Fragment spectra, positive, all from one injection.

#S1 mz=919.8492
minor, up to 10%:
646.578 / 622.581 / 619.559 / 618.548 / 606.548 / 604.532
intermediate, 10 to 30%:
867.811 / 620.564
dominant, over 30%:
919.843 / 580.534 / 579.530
Best ion formula, uncertain: C58H112NO6+. The selected precursor is its M+1 isotope peak. RT = 11.0 min

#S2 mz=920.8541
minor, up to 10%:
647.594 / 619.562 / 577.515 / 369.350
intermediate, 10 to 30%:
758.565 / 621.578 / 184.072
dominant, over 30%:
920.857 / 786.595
Composition C58H114NO6+; not identified further. This scan alone may not settle the call. Some main peaks are unassigned, so the spectrum may be mixed. RT = 11.3 min

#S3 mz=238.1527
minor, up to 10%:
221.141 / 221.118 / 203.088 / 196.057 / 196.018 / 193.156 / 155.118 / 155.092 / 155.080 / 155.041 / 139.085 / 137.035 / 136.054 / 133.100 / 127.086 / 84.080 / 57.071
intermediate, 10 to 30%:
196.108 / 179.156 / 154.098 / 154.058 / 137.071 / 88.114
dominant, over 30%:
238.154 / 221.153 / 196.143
Mass differences fit C2H2O to 196.143. Low-mass fragments fit 155.118 C8H15N2O+, 84.080 C5H10N+, 57.071 C4H9+. Formula candidates: C12H20N3O2+, score 0.08. RT = 13.5 min

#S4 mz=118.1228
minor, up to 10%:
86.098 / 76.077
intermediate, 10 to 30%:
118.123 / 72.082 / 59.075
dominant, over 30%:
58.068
Mass differences fit C2H6O to 72.082. Low-mass fragments fit 76.077 C3H10NO+. RT = 17.8 min

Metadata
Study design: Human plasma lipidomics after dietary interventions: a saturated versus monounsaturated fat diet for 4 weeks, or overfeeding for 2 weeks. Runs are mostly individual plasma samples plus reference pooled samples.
Sample metadata: run type: pooled QC
Data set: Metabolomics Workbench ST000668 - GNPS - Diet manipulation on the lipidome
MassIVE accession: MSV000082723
